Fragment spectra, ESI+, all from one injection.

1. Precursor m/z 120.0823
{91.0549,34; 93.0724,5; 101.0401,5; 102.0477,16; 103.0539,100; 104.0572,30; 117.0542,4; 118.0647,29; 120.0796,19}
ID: Small ions: 118.0647 C8H8N+, 103.0539 C8H7+. Retention 32 s.

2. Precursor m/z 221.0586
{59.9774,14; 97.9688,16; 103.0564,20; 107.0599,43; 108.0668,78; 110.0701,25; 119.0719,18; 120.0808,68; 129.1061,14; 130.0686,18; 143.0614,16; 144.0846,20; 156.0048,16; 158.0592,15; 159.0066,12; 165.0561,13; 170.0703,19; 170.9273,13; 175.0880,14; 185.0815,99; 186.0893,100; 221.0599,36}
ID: Ion formula probably C10H10ClN4+. Retention 39 s.

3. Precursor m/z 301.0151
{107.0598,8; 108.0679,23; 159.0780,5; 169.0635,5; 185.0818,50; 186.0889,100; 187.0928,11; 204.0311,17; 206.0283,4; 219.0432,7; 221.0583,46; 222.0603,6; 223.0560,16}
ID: Precursor loses SO3 to 221.0583. Formula candidates: C10H10ClN4O3S+ (score 0.23, explains 67%). Retention 43 s.

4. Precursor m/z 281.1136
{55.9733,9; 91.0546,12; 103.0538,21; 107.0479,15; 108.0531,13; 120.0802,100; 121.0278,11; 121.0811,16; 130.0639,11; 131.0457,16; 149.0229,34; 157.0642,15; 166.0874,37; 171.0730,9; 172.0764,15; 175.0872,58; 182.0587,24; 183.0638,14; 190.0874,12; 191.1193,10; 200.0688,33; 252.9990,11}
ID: [M+H]+ of C13H16N2O5; a weak lead is Asp-Phe, NC(CC(=O)O)C(=O)NC(Cc1ccccc1)C(=O)O or something close to it. Retention 59 s.
Annotated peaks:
  200.0688 C12H10NO2+ (CH7NO3 lost)
  183.0638 C9H11O4+ (C4H6N2O lost)
  182.0587 C12H8NO+ (CH9NO4 lost)
  157.0642 C11H9O+
  149.0229 C8H5O3+
  130.0639 C9H8N+
  121.0278 C7H5O2+
  120.0802 C8H10N+
  107.0479 C7H7O+
  103.0538 C8H7+
  91.0546 C7H7+
Structure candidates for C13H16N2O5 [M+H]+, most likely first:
  Asp-Phe, NC(CC(=O)O)C(=O)NC(Cc1ccccc1)C(=O)O (0.58)
  H-phe-asp-oh, NC(Cc1ccccc1)C(=O)NC(CC(=O)O)C(=O)O (0.15)
  beta-aspartyl-phenylalanine, NC(CC(=O)NC(Cc1ccccc1)C(=O)O)C(=O)O (0.12)
  none of these (0.15)

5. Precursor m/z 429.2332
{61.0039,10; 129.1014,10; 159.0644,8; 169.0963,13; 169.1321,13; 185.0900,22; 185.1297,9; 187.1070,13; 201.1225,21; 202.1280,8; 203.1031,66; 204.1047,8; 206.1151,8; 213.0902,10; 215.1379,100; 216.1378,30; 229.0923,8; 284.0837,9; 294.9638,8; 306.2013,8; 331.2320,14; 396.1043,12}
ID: C19H33N4O7+; most likely C19H32N4O7 as [M+H]+. No structure assigned. Retention 78 s.
Annotated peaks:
  331.2320 C15H31N4O4+ (C4H2O3 lost)
  306.2013 C13H28N3O5+
  229.0923 C8H13N4O4+
  216.1378 C14H18NO+
  215.1379 C10H19N2O3+
  213.0902 C14H13O2+
  203.1031 C8H15N2O4+
  201.1225 C9H17N2O3+
  187.1070 C8H15N2O3+
  169.1321 C9H17N2O+
  169.0963 C8H13N2O2+
  159.0644 C7H11O4+
  129.1014 C6H13N2O+
Structure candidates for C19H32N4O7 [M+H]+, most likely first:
  CC(C)C(NC(=O)C1CCCN1C(=O)C(NC(=O)C(N)CC(=O)O)C(C)C)C(=O)O (in silico) (0.10)
  CC(C)C(N)C(=O)NC(CC(=O)O)C(=O)N1CCCC1C(=O)NC(C(=O)O)C(C)C (in silico) (0.03)
  none of these (0.87)

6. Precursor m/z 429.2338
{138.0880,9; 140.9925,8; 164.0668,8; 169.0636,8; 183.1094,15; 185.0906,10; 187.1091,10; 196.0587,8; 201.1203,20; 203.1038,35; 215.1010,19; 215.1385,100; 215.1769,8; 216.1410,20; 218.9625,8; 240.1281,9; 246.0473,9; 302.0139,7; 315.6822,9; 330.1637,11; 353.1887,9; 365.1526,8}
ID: C19H33N4O7+; most likely C19H32N4O7 as [M+H]+. No structure assigned. Retention 79 s.
Annotated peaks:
  330.1637 C14H24N3O6+ (C5H9NO lost)
  215.1385 C10H19N2O3+
  215.1010 C9H15N2O4+
  203.1038 C11H13N3O+•
  187.1091 C11H13N3+•
  185.0906 C8H13N2O3+
  169.0636 C12H9O+
  164.0668 C4H10N3O4+
  140.9925 C4HN2O4+
Structure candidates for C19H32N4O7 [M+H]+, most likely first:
  CC(C)C(N)C(=O)NC(CC(=O)O)C(=O)N1CCCC1C(=O)NC(C(=O)O)C(C)C (in silico) (0.16)
  none of these (0.84)

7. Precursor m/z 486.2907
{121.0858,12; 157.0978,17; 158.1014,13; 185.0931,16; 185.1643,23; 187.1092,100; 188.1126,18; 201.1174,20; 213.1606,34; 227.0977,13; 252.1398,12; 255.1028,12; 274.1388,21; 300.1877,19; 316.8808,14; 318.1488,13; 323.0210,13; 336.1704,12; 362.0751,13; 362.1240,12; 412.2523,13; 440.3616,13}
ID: Ion formula probably C22H40N5O7+. Retention 136 s.

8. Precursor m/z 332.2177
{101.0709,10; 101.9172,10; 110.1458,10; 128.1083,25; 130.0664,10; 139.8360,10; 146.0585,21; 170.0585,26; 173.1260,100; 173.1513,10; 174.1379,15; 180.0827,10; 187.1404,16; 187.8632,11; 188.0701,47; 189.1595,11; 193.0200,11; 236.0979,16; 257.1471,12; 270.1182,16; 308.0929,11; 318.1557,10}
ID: Ion formula probably C15H30N3O5+. The call may need more than this one scan. Much of the strong signal is not assigned to this ion. Retention 140 s.

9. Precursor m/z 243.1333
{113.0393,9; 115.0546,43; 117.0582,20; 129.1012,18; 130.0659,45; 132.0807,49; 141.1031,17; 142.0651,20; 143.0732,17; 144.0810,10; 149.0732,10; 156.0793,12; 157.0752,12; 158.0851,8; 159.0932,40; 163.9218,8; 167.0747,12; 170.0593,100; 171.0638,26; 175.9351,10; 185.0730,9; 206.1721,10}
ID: No annotation. Retention 155 s.

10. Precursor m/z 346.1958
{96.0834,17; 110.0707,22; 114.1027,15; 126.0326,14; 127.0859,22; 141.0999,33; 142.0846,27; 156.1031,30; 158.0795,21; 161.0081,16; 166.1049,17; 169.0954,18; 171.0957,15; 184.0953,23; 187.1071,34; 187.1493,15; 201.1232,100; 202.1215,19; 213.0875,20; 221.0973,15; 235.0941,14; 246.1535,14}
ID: Small ions: 110.0707 C5H8N3+. Retention 164 s.

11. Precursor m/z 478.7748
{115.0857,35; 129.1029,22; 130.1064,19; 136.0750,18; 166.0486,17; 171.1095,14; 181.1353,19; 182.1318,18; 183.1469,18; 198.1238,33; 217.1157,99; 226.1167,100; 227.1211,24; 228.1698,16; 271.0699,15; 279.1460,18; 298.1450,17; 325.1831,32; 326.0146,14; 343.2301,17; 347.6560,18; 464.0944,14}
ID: Small ions: 115.0857 C5H11N2O+. Retention 173 s.

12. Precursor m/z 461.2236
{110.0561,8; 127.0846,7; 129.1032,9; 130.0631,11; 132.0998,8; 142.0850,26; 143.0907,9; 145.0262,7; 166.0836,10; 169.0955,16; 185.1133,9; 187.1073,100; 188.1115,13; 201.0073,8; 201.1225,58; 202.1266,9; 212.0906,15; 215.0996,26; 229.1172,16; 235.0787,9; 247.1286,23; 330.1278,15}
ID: Ion formula probably C19H33N4O9+. Retention 185 s.
Annotated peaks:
  330.1278 C13H20N3O7+
  247.1286 C10H19N2O5+
  229.1172 C10H17N2O4+
  212.0906 C10H14NO4+
  201.1225 C9H17N2O3+
  187.1073 C8H15N2O3+
  142.0850 C7H12NO2+

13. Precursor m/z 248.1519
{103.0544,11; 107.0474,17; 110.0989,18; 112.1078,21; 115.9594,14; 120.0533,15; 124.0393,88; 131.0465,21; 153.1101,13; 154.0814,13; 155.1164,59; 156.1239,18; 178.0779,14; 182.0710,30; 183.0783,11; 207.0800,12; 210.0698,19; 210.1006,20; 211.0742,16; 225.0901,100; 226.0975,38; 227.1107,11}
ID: Unassigned. Retention 185 s.

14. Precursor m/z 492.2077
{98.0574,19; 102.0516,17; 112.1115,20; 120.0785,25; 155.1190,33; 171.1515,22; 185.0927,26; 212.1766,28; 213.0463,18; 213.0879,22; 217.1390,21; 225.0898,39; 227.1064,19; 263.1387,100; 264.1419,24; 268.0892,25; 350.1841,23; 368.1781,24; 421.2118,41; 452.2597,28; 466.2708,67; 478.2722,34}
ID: Small ions: 112.1115 C7H14N+. Retention 187 s.

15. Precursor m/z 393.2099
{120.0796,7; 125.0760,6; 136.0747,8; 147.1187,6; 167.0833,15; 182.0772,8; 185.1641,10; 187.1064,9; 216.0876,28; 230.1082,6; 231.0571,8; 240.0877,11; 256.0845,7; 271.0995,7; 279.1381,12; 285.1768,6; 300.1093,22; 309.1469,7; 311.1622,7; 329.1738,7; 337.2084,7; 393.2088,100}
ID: Small ions: 120.0796 C8H10N+. Retention 188 s.

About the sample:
Organism: Homo sapiens
Instrument: maXis
Preparation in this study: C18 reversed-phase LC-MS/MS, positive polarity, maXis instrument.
Sample metadata: method: C18 LC-MS/MS, positive mode, maXis; clinical group: inflammatory bowel disease; material: stool
Study: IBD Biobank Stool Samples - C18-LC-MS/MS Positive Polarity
